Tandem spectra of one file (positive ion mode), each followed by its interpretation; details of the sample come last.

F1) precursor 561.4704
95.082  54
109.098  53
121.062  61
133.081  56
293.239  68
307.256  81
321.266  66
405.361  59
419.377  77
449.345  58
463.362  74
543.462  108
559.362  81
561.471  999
Precursor loses H2O to 543.462. Formula: undetermined. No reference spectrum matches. RT = 6.9 min

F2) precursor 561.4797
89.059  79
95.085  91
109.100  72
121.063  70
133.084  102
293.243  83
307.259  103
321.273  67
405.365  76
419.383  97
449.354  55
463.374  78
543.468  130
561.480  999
Precursor loses H2O to 543.468. Low-mass fragments fit 89.059 C4H9O2+. Formula: undetermined. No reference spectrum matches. RT = 6.9 min

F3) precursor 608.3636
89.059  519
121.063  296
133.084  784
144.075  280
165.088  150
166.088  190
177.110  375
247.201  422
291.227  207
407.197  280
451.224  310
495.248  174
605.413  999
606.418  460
Low-mass fragments fit 144.075 C5H10N3O2+, 89.059 C4H9O2+. Formula: undetermined. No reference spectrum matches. RT = 6.9 min

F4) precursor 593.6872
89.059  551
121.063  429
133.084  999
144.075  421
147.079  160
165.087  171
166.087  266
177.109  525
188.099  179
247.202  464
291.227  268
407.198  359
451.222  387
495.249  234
Low-mass fragments fit 89.059 C4H9O2+. Formula: undetermined. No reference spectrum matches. RT = 6.9 min

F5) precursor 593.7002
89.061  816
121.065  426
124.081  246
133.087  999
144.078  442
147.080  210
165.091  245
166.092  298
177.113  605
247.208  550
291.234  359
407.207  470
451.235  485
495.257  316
Low-mass fragments fit 89.061 C4H9O2+. Formula: undetermined. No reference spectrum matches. RT = 6.9 min

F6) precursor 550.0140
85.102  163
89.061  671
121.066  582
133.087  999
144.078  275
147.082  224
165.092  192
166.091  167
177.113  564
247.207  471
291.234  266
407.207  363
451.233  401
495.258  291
Low-mass fragments fit 89.061 C4H9O2+, 85.102 C6H13+. Formula: undetermined. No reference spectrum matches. RT = 6.9 min

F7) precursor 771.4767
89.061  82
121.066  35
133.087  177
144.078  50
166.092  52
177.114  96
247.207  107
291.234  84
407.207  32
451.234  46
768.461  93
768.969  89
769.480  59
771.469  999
Low-mass fragments fit 89.061 C4H9O2+. Formula: undetermined. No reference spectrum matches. RT = 6.9 min

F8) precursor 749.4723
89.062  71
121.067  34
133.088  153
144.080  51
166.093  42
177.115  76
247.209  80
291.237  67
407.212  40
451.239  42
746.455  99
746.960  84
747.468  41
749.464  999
Low-mass fragments fit 89.062 C4H9O2+. Formula: undetermined. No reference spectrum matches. RT = 6.9 min

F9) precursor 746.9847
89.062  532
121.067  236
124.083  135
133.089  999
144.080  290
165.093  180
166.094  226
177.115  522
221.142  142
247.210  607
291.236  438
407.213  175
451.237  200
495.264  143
Formula: undetermined. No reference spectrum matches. RT = 7.0 min

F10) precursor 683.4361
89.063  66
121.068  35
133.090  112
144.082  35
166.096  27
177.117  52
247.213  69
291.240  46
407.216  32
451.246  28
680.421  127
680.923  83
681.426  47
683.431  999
Ion formula probably C35H64NaO11+. This scan alone may not settle the call. RT = 7.0 min

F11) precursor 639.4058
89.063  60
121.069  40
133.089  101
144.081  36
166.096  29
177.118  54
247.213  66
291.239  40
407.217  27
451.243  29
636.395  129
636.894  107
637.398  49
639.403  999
Ion formula probably C33H60NaO10+. This scan alone may not settle the call. RT = 7.0 min

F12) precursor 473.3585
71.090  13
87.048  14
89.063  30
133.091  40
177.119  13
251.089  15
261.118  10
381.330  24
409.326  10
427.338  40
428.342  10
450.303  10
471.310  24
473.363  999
Ion formula probably C30H49O4+. This scan alone may not settle the call. RT = 7.2 min

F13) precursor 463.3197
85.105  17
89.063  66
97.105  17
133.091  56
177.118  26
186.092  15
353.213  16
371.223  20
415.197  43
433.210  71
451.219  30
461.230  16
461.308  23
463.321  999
Ion formula probably C24H44N2NaO5+. Another ion of the same compound would help confirm this. RT = 7.2 min

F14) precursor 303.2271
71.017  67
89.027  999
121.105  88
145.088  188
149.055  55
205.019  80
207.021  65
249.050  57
Ranked ion formulas (unconfirmed): C15H31N2O4+, score 0.24. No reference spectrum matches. RT = 7.5 min

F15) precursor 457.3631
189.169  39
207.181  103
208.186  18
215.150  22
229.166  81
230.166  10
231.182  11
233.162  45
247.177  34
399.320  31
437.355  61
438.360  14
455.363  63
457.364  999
Precursor loses HF to 437.355. Formula: undetermined. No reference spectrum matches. RT = 7.6 min

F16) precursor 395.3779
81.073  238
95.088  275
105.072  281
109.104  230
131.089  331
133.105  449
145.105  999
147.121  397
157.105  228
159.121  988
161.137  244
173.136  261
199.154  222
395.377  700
Formula: undetermined. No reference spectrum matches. RT = 7.8 min

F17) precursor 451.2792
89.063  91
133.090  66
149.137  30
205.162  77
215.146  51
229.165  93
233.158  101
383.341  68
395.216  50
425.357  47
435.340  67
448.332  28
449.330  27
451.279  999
Ion formula probably C27H40NaO4+. Another ion of the same compound would help confirm this. RT = 7.9 min

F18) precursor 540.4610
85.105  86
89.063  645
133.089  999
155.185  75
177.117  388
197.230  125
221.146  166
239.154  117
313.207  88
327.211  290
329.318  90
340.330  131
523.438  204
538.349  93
Ion formula probably C32H62NO5+. This scan alone may not settle the call. RT = 7.9 min.
Peak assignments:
- 523.438 C32H59O5+ (loss of NH3)

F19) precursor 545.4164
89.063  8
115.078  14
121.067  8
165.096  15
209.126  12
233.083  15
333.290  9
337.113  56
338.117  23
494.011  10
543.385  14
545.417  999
Ion formula probably C32H58NaO5+. Another ion of the same compound would help confirm this. RT = 8.0 min

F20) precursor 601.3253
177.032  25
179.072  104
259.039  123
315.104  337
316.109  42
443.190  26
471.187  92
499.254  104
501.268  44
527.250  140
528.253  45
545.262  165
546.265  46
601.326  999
Precursor loses C4H8 to 545.262. Ranked ion formulas (unconfirmed): C30H49O12+, score 0.25. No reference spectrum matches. RT = 8.2 min

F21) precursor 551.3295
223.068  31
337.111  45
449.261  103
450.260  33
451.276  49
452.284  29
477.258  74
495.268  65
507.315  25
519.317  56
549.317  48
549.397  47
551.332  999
Likely formula C33H43FN2O4 ([M+H]+, ion C33H44FN2O4+). This scan alone may not settle the call. RT = 8.5 min.
Peak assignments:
- 551.332 C33H44FN2O4+ (precursor)
- 495.268 C29H36FN2O4+ (loss of C4H8)
- 477.258 C29H34FN2O3+ (loss of C4H10O)
- 223.068 C14H8FN2+
Ranked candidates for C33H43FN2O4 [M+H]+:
- Cc1nc2c(cc(C3CCC(C)(C)CC3)n2C)c(-c2cc(F)c3c(c2C)CCCO3)c1C(OC(C)(C)C)C(=O)O (27%)
- something else (73%)

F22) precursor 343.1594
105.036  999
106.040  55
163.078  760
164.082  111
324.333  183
Ranked ion formulas (unconfirmed): C18H23N4OS+, score 0.27. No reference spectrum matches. RT = 8.6 min

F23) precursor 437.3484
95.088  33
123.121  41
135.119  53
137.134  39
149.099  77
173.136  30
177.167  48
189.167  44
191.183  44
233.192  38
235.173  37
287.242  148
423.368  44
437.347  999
Low-mass fragments fit 137.134 C10H17+. Formula: undetermined. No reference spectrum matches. RT = 8.9 min

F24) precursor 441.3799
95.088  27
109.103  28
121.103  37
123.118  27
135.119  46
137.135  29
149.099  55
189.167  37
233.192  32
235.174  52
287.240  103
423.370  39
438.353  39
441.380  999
Precursor loses H2O to 423.370. Low-mass fragments fit 137.135 C10H17+, 135.119 C10H15+, 123.118 C9H15+, 121.103 C9H13+, 109.103 C8H13+. Formula: undetermined. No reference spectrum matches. RT = 8.9 min

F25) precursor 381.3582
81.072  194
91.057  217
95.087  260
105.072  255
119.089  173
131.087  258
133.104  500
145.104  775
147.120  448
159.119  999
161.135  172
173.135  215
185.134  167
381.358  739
Low-mass fragments fit 95.087 C7H11+, 81.072 C6H9+. Formula: undetermined. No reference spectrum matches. RT = 9.0 min

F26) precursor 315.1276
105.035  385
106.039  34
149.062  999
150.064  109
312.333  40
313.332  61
[M+H]+ of C18H18O5; probably Diethylene glycol dibenzoate, O=C(OCCOCCOC(=O)c1ccccc1)c1ccccc1 or a near isomer. RT = 9.1 min.
Peak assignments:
- 149.062 C9H9O2+ (loss of C9H10O3)
- 105.035 C7H5O+
Ranked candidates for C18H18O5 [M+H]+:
- Diethylene glycol dibenzoate, O=C(OCCOCCOC(=O)c1ccccc1)c1ccccc1 (45%)
- something else (55%)

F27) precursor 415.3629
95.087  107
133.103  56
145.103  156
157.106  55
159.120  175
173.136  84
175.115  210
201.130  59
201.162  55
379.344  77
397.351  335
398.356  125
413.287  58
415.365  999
Precursor loses H2O to 397.351, 2 H2O to 379.344. Low-mass fragments fit 95.087 C7H11+. Formula: undetermined. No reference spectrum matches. RT = 9.2 min

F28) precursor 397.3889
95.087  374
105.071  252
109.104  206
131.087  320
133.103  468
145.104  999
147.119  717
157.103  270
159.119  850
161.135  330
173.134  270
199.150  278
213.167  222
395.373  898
Low-mass fragments fit 95.087 C7H11+. Formula: undetermined. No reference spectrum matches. RT = 9.2 min

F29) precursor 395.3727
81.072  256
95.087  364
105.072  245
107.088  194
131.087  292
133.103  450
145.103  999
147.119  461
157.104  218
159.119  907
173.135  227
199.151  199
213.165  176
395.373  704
Low-mass fragments fit 107.088 C8H11+, 95.087 C7H11+, 81.072 C6H9+. Formula: undetermined. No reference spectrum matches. RT = 9.2 min

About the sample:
Source: Homo sapiens
Acquired on: maXis
Preparation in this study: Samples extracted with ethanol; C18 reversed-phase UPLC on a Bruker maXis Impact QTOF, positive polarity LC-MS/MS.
Method: C18 RP-UPLC maXis Impact positive mode
Clinical group: healthy late preterm infant
Material: oral cavity swab
